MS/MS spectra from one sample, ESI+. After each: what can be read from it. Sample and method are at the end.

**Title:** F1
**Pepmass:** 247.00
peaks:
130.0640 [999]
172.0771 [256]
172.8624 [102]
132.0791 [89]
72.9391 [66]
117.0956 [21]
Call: Reads as inorganic or metal-containing ion. This scan alone may not settle the call. Estimated probability 0.78. Retention 430 s.

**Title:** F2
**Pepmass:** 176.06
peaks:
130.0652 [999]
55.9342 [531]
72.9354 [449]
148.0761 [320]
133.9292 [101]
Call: Reads as inorganic or metal-containing ion. This scan alone may not settle the call. Estimated probability 0.78. Retention 430 s.

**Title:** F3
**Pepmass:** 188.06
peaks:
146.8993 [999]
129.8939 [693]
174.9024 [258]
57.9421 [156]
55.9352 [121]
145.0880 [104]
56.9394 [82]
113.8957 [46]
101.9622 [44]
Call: Reads as inorganic or metal-containing ion. Estimated probability 0.80. Retention 430 s.

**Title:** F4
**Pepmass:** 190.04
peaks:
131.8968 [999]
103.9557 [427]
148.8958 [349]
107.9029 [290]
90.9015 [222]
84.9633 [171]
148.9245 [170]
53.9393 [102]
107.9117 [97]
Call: Reads as inorganic or metal-containing ion. Estimated probability 0.80. Retention 431 s.

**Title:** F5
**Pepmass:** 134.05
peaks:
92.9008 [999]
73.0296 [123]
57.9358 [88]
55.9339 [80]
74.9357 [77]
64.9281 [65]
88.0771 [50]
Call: Reads as inorganic or metal-containing ion. This scan alone may not settle the call. Estimated probability 0.78. Retention 431 s.

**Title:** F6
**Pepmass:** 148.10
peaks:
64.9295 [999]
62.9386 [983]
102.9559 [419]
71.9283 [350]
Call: Reads as inorganic or metal-containing ion. This scan alone may not settle the call. Estimated probability 0.78. Retention 431 s.

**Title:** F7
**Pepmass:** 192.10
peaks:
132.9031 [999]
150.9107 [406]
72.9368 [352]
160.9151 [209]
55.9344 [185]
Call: Reads as inorganic or metal-containing ion. This scan alone may not settle the call. Estimated probability 0.78. Retention 431 s.

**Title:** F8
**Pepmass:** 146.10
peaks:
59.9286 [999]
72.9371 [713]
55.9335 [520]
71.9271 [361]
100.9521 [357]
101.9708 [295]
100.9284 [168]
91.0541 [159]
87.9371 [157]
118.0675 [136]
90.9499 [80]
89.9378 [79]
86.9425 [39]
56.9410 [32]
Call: Reads as inorganic or metal-containing ion. Estimated probability 0.80. Retention 431 s.

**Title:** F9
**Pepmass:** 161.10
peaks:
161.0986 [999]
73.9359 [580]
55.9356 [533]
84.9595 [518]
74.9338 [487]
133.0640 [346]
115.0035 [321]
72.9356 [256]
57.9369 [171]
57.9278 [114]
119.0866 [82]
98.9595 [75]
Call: Reads as inorganic or metal-containing ion. This scan alone may not settle the call. Estimated probability 0.78. Retention 431 s.

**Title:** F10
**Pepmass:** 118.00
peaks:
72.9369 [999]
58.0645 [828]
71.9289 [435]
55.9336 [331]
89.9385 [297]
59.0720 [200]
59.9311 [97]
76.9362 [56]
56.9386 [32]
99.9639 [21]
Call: Reads as inorganic or metal-containing ion. Estimated probability 0.80. Retention 432 s.

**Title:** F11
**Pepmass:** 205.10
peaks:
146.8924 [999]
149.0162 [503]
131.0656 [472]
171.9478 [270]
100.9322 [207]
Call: Reads as inorganic or metal-containing ion. This scan alone may not settle the call. Estimated probability 0.78. Retention 432 s.

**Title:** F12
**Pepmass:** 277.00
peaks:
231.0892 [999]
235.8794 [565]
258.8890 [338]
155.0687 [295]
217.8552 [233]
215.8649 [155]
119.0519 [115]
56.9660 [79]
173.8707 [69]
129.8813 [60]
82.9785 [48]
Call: Reads as inorganic or metal-containing ion. This scan alone may not settle the call. Estimated probability 0.78. Retention 432 s.

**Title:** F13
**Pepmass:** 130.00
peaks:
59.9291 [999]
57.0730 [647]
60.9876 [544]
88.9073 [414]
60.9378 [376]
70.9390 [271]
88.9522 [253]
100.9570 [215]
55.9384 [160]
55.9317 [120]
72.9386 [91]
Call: Reads as inorganic or metal-containing ion. This scan alone may not settle the call. Estimated probability 0.78. Retention 432 s.

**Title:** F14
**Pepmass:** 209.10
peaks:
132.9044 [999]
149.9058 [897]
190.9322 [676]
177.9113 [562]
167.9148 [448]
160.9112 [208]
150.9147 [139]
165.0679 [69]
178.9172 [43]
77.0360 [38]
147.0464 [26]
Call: Reads as inorganic or metal-containing ion. Estimated probability 0.80. Retention 432 s.

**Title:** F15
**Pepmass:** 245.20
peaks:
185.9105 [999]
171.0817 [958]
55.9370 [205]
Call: Reads as inorganic or metal-containing ion. This scan alone may not settle the call. Estimated probability 0.78. Retention 432 s.

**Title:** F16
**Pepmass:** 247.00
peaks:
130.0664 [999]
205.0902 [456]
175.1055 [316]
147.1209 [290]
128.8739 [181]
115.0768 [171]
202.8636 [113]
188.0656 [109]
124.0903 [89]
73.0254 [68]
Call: Reads as inorganic or metal-containing ion. This scan alone may not settle the call. Estimated probability 0.78. Retention 432 s.

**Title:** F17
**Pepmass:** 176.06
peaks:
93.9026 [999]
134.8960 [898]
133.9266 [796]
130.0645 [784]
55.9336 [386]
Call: Reads as inorganic or metal-containing ion. This scan alone may not settle the call. Estimated probability 0.78. Retention 433 s.

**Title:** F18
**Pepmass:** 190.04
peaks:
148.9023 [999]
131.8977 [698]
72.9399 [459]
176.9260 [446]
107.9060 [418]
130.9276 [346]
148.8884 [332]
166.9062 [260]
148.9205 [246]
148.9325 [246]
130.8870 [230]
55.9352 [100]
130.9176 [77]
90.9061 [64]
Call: Reads as inorganic or metal-containing ion. Estimated probability 0.80. Retention 433 s.

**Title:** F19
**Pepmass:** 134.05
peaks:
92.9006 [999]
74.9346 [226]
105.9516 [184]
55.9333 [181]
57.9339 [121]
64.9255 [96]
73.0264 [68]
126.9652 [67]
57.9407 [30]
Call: Reads as inorganic or metal-containing ion. Estimated probability 0.80. Retention 433 s.

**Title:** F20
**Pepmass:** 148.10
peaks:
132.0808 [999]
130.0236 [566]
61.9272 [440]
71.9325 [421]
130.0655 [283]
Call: Reads as inorganic or metal-containing ion. This scan alone may not settle the call. Estimated probability 0.78. Retention 433 s.

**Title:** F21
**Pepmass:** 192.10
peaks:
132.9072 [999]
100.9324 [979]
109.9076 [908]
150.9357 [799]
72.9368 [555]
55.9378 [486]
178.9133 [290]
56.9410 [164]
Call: Reads as inorganic or metal-containing ion. This scan alone may not settle the call. Estimated probability 0.78. The spectrum may be mixed. Retention 433 s.

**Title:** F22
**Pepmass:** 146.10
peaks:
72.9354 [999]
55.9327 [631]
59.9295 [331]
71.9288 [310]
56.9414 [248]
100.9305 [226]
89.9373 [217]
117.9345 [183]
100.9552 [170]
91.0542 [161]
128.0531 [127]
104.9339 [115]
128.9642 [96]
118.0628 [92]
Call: Reads as inorganic or metal-containing ion. Estimated probability 0.80. Retention 434 s.

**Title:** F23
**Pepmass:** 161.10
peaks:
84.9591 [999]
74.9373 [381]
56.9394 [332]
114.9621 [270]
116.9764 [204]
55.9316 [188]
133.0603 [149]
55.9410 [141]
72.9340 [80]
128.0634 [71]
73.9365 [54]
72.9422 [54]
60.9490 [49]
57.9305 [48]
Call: Reads as inorganic or metal-containing ion. Estimated probability 0.80. Retention 434 s.

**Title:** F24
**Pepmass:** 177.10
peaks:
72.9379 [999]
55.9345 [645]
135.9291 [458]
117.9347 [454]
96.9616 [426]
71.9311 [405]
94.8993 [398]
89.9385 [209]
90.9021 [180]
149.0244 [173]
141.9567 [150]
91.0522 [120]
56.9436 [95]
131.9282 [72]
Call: Reads as inorganic or metal-containing ion. Estimated probability 0.80. Retention 434 s.

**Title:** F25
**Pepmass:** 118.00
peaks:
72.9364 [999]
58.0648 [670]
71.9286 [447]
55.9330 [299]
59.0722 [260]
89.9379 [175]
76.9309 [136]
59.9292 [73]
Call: Reads as inorganic or metal-containing ion. Estimated probability 0.80. Retention 434 s.

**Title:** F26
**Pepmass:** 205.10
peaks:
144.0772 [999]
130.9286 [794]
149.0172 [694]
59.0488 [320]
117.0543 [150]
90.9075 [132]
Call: Reads as inorganic or metal-containing ion. This scan alone may not settle the call. Estimated probability 0.78. Retention 434 s.

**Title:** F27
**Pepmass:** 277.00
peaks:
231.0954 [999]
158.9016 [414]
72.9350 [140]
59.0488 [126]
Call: Reads as inorganic or metal-containing ion. This scan alone may not settle the call. Estimated probability 0.78. Retention 434 s.

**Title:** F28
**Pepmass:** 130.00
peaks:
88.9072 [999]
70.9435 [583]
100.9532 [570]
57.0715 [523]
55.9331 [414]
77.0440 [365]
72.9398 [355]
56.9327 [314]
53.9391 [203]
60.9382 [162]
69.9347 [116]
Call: Reads as inorganic or metal-containing ion. Estimated probability 0.80. Retention 434 s.

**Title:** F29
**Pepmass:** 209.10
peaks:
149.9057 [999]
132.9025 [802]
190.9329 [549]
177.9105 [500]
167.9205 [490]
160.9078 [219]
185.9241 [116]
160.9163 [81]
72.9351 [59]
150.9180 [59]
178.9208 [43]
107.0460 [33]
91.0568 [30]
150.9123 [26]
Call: Reads as inorganic or metal-containing ion. Estimated probability 0.80. Retention 435 s.

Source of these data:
Species: Mus musculus
Instrument: ABI Sciex 5600 TripleTOF
Sample metadata: treatment: untreated control; genotype: wild type; material: serum; chromatography: Reversed phase; ACQUITY UPLC BEH C18 (100 x 2.1mm,1.7um)
Data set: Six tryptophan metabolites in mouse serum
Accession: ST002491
